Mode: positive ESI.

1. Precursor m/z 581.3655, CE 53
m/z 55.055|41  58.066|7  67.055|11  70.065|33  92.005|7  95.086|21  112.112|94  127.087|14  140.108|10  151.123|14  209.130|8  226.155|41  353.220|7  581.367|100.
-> Low-mass fragments fit 151.123 C9H15N2+, 112.112 C7H14N+, 95.086 C7H11+, 70.065 C4H8N+, 67.055 C5H7+, 58.066 C3H8N+, 55.055 C4H7+. Formula: undetermined. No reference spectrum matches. Retention time: 135 s.

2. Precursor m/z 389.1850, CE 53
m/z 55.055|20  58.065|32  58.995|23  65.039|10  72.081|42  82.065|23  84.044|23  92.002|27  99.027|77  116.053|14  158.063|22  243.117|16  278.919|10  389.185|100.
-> Formula candidates: C16H29N4O5S+ (70% of fragment height). The first would be C16H28N4O5S as [M+H]+. Assuming C16H29N4O5S+: fragment formulas: 243.117 C11H19N2O2S+, 158.063 C7H12NOS+, 116.053 C5H10NS+, 99.027 C5H7S+, 84.044 C4H6NO+, 82.065 C5H8N+, 72.081 C4H10N+, 65.039 C5H5+, 58.995 C2H3S+, 58.065 C3H8N+, 55.055 C4H7+. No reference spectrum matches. Retention time: 135 s.

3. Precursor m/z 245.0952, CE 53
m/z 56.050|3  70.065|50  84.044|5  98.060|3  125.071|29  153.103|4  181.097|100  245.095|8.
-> Tentatively Cyclo(L-Pro-OMet), C[S+]([O-])CCC1NC(=O)C2CCCN2C1=O or a related isomer (C10H16N2O3S, [M+H]+). Likely class: Carboxylic acids and derivatives. Confidence 0.66. Retention time: 167 s.
Annotated peaks: m/z 70.065 C4H8N+ (C6H9NO3S lost); m/z 84.044 C4H6NO+ (C6H11NO2S lost); m/z 125.071 C6H9N2O+ (C4H8O2S lost); m/z 153.103 C8H13N2O+ (C2H4O2S lost); m/z 181.097 C9H13N2O2+ (CH4OS lost); m/z 245.095 C10H17N2O3S+ (precursor)
Possible structures for C10H16N2O3S [M+H]+ (probability): Cyclo(L-Pro-OMet), C[S+]([O-])CCC1NC(=O)C2CCCN2C1=O: 66%; other: 34%

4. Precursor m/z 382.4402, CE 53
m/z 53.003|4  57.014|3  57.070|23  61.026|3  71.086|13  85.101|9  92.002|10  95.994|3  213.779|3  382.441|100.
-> Low-mass fragments fit 85.101 C6H13+, 71.086 C5H11+, 57.070 C4H9+. Formula: undetermined. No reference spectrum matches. Retention time: 174 s.

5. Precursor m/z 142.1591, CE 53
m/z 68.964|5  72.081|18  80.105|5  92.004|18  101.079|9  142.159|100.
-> Ion formula C9H20N+; adduct and structure open. Retention time: 249 s.

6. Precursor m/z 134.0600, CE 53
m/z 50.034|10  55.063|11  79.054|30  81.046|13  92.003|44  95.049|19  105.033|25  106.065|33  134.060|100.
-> Ion formula C8H8NO+; adduct and structure open. Confidence 1.00. Retention time: 259 s.
Annotated peaks: m/z 79.054 C6H7+ (C2HNO lost); m/z 95.049 C6H7O+ (C2HN lost); m/z 105.033 C7H5O+ (CH3N lost); m/z 106.065 C7H8N+ (CO lost); m/z 134.060 C8H8NO+ (precursor)

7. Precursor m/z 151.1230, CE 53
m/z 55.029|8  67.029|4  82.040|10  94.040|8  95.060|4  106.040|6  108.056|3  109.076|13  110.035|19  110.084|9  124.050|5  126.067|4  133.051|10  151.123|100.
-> Best ion formula, uncertain: C9H15N2+. The call may need more than this one scan. The spectrum may be mixed. Retention time: 285 s.

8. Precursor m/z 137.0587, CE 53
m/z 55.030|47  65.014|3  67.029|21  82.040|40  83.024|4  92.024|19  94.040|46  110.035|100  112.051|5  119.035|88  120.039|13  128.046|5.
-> Low-mass fragments fit 110.035 C4H4N3O+, 94.040 C4H4N3+, 92.024 C4H2N3+, 82.040 C3H4N3+, 67.029 C3H3N2+. Formula: undetermined. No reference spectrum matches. The spectrum may be mixed. Retention time: 285 s.

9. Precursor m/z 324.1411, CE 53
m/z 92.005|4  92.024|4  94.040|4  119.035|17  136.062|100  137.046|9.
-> Ion C12H18N7O4+, likely [M+H]+ of C12H17N7O4; structure open. Confidence 0.72. Retention time: 285 s.
Annotated peaks: m/z 119.035 C5H3N4+; m/z 136.062 C5H6N5+ (C7H12N2O4 lost); m/z 137.046 C5H5N4O+ (C7H13N3O3 lost)
Possible structures for C12H17N7O4 [M+H]+ (probability): CON=CC(CO)OC(C=NOC)n1cnc2c(N)ncnc21: 11%; CNC(=O)NC1C(CO)OC(n2cnc3c(N)ncnc32)C1O: 3%; other: 86%

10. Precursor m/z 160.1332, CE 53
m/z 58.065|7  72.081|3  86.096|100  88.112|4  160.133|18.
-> Ion formula C8H18NO2+; adduct and structure open. This scan alone may not settle the call. Confidence 0.97. Retention time: 288 s.
Annotated peaks: m/z 58.065 C3H8N+ (C5H10O2 lost); m/z 86.096 C5H12N+ (C3H6O2 lost); m/z 160.133 C8H18NO2+ (precursor)

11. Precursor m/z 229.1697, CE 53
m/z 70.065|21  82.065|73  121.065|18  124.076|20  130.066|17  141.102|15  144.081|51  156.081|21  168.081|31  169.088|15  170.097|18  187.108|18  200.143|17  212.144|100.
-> Tentatively Indalpine, c1ccc2c(CCC3CCNCC3)c[nH]c2c1 (C15H20N2, [M+H]+). Likely class: Indoles and derivatives. Confidence 0.50. The spectrum may be mixed. Retention time: 291 s.
Annotated peaks: m/z 70.065 C4H8N+ (C11H13N lost); m/z 82.065 C5H8N+ (C10H13N lost); m/z 130.066 C9H8N+ (C6H13N lost); m/z 144.081 C10H10N+ (C5H11N lost); m/z 156.081 C11H10N+ (C4H11N lost); m/z 169.088 C12H11N+•; m/z 170.097 C12H12N+ (C3H9N lost); m/z 200.143 C14H18N+ (CH3N lost); m/z 212.144 C15H18N+ (NH3 lost)
Possible structures for C15H20N2 [M+H]+ (probability): Indalpine, c1ccc2c(CCC3CCNCC3)c[nH]c2c1: 50%; other: 50%

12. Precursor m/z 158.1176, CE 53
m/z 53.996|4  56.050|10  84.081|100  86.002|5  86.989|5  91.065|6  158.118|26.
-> Ion C8H16NO2+, likely [M+H]+ of C8H15NO2; structure open. Confidence 0.89. Retention time: 344 s.
Annotated peaks: m/z 56.050 C3H6N+ (C5H10O2 lost); m/z 84.081 C5H10N+ (C3H6O2 lost); m/z 158.118 C8H16NO2+ (precursor)
Possible structures for C8H15NO2 [M+H]+ (probability): Pipecolic acid ethyl ester, CCOC(=O)C1CCCCN1: 44%; methyl 2-piperidin-2-ylacetate, COC(=O)CC1CCCCN1: 5%; other: 51%

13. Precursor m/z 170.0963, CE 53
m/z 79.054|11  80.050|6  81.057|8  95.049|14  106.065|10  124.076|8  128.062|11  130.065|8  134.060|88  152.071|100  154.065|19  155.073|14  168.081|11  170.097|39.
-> Best ion formula, uncertain: C12H12N+. Some main peaks are unassigned, so the spectrum may be mixed. The spectrum may be mixed. Retention time: 433 s.

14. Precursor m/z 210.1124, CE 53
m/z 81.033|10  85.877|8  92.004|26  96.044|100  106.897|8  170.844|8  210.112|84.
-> Best ion formula, uncertain: C11H16NO3+. Confidence 0.85. Retention time: 452 s.
Annotated peaks: m/z 81.033 C5H5O+ (C6H11NO2 lost); m/z 96.044 C5H6NO+ (C6H10O2 lost); m/z 210.112 C11H16NO3+ (precursor)

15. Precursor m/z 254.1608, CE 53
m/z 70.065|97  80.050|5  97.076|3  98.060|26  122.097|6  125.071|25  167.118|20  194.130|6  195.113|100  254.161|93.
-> Tentatively Verpacamide A, NC(N)=NCCCC1NC(=O)C2CCCN2C1=O or a related isomer (C11H19N5O2, [M+H]+). Likely class: Carboxylic acids and derivatives. Confidence 0.67. Retention time: 578 s.
Annotated peaks: m/z 70.065 C4H8N+ (C7H12N4O2 lost); m/z 80.050 C5H6N+ (C6H14N4O2 lost); m/z 98.060 C5H8NO+ (C6H12N4O lost); m/z 122.097 C8H12N+ (C3H8N4O2 lost); m/z 125.071 C6H9N2O+ (C5H11N3O lost); m/z 167.118 C9H15N2O+ (C2H5N3O lost); m/z 194.130 C10H16N3O+ (CH4N2O lost); m/z 195.113 C10H15N2O2+ (CH5N3 lost); m/z 254.161 C11H20N5O2+ (precursor)
Possible structures for C11H19N5O2 [M+H]+ (probability): Verpacamide A, NC(N)=NCCCC1NC(=O)C2CCCN2C1=O: 67%; other: 33%

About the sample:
Sample origin: Mus musculus
MS platform: Thermo Q Exactive Orbitrap
This injection: treatment: vehicle (saline); time: 4 h after injection; material: duodenum intestinal content; chromatography: HILIC; Merck SeQuant ZIC-HILIC (150 x 2.1 mm, 5 µm); treatment group: Vehicle; sample source: Intestinal content
Study: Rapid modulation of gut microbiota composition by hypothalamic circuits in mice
